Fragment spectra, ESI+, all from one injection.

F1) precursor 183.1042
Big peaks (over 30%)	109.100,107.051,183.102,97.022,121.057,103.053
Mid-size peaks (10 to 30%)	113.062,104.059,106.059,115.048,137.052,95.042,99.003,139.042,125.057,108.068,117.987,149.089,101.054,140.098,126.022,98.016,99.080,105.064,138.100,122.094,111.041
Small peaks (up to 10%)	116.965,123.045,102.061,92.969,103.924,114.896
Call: Ion formula probably C10H15O3+. This scan alone may not settle the call. Much of the strong signal is not assigned to this ion. Retention time: 40.5 min.

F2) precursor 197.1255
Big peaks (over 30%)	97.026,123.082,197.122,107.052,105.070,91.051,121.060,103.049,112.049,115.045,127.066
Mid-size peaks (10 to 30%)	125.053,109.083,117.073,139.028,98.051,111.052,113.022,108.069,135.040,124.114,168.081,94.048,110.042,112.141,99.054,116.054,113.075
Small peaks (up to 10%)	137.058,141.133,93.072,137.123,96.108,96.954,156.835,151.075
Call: Small ions: 103.049 C3H7N2O2+. Retention time: 40.3 min.

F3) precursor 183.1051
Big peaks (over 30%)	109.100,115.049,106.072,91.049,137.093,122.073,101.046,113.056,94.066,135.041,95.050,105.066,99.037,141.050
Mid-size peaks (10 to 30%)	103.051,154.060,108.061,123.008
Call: Unknown. Retention time: 40.1 min.

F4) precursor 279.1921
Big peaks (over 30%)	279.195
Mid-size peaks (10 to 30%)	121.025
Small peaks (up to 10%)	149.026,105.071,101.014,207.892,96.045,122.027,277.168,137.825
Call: Unassigned. Retention time: 40.2 min.

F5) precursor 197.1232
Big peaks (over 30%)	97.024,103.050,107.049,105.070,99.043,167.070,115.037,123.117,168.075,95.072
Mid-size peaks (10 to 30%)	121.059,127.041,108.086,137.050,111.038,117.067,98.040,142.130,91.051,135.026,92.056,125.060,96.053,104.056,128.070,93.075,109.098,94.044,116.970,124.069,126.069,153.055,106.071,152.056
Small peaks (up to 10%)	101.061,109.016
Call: Small ions: 123.117 C9H15+. Retention time: 40.2 min.

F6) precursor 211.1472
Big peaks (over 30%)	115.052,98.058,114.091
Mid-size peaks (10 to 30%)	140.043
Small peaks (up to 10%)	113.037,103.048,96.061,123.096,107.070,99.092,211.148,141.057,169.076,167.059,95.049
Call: Not annotated. Retention time: 40.3 min.

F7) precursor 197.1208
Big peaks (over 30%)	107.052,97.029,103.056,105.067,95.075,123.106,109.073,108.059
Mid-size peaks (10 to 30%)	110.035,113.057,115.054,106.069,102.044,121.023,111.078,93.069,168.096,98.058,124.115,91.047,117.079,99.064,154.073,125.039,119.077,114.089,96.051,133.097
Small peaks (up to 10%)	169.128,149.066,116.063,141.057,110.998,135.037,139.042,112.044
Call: No annotation. Retention time: 40.5 min.

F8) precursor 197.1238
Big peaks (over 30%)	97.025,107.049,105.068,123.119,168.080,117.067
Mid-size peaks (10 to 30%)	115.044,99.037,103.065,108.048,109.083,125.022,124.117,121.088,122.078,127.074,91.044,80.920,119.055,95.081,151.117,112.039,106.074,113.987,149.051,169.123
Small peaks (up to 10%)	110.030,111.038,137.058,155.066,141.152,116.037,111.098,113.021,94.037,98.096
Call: Mass differences fit CH2O2 to 151.117. Retention time: 40.4 min.

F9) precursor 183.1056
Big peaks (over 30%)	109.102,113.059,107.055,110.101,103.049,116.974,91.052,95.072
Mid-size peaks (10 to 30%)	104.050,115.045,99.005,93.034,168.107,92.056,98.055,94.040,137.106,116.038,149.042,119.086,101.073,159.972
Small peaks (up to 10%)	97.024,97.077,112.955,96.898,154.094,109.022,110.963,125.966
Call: Small ions: 104.050 C7H6N+. Retention time: 40.2 min.

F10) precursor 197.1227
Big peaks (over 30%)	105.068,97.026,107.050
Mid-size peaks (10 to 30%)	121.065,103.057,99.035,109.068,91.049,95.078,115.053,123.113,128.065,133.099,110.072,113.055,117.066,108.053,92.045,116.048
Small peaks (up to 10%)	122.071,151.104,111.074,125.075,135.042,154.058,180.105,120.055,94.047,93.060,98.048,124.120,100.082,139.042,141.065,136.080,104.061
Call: Unknown. Retention time: 40.3 min.

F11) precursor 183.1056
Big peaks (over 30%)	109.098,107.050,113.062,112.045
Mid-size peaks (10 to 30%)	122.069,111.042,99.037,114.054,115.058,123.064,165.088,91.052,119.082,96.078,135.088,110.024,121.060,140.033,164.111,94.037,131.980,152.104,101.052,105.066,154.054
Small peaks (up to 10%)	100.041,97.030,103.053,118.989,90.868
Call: No annotation. Retention time: 40.3 min.

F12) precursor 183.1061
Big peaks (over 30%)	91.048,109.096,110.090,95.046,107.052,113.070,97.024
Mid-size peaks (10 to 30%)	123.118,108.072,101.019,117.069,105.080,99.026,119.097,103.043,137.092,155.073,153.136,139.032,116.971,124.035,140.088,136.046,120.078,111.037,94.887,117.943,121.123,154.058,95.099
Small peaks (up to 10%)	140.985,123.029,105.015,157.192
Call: Mass differences fit C2H4 to 155.073, C2H5NO2 to 108.072. Retention time: 40.4 min.

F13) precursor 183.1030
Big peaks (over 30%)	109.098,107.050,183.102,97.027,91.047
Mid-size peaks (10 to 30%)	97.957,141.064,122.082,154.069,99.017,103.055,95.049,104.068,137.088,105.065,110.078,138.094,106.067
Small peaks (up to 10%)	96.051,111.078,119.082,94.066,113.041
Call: Not annotated. Retention time: 40.5 min.

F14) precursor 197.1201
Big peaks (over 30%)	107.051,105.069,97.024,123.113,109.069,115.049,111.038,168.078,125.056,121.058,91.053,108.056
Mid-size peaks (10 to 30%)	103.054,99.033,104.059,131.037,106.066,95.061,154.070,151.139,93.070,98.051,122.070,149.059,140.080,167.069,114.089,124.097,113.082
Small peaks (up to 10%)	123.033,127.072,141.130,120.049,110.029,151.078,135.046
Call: Not annotated. Retention time: 40.5 min.

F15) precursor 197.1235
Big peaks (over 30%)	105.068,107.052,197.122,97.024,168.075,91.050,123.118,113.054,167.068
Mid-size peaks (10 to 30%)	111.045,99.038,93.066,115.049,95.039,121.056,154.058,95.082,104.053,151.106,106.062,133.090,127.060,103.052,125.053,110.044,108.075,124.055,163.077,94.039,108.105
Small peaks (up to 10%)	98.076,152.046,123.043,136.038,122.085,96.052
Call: Small ions: 151.106 C5H15N2O3+. Retention time: 40.2 min.

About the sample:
Organism or sample type: Bacteria (unidentified marine isolate)
Instrument: micrOTOF-Q II
Medium: A1 liquid medium
Method: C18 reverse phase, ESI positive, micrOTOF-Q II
Material: bacterial culture extract
Extract: ethyl acetate
Insecticidal activity class: C
Title: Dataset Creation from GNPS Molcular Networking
